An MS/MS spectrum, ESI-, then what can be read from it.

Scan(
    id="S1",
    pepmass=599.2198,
    peaks=[(60.993,161,"CHO3-"),(88.988,1000,"C2HO4-"),(89.024,24),(347.172,24)]
)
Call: Best ion formula, uncertain: C24H39O17-. Confidence 0.73. CE 27.5.

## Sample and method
Study organism: Leonurus japonicus
Instrument: Q Exactive
Data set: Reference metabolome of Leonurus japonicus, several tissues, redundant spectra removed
